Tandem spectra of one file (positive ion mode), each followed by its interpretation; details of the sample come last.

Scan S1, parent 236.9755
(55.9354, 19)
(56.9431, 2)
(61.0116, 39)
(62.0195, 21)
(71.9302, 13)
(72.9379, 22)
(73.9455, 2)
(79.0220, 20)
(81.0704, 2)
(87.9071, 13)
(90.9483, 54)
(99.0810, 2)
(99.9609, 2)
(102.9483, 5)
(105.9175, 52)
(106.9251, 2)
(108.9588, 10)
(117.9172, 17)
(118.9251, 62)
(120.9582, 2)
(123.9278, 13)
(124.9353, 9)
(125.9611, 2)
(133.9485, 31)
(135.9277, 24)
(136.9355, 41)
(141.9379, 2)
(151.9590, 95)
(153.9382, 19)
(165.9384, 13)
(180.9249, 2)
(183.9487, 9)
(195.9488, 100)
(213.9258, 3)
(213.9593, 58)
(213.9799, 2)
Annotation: Likely inorganic or metal-containing ion. tR 101 s.

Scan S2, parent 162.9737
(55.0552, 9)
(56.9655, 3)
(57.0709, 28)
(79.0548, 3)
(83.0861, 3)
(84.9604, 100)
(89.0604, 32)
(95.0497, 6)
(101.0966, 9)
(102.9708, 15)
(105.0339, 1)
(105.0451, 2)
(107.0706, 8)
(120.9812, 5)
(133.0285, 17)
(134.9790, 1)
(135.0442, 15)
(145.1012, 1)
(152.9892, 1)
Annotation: Likely inorganic or metal-containing ion. This scan alone may not settle the call. tR 102 s.

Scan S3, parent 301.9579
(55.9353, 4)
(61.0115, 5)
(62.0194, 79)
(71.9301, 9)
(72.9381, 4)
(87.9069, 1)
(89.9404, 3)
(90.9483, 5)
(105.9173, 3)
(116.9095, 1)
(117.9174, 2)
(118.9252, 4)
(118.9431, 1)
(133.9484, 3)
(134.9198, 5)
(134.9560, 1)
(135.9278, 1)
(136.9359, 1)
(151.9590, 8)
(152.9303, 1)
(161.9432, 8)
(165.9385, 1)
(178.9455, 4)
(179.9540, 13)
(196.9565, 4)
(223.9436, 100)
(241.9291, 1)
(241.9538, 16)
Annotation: Likely inorganic or metal-containing ion. tR 102 s.

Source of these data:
Source: Ficus exasperata
Instrument: Q Exactive
Study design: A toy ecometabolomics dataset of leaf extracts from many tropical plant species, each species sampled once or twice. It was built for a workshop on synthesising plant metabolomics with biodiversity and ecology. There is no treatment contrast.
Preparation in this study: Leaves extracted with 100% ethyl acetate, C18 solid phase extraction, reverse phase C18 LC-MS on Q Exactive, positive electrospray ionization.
Material: leaves
Extract: ethyl acetate (100%)
Method: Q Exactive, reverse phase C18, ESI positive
Data set: sdiv ecometabolomics toydataset
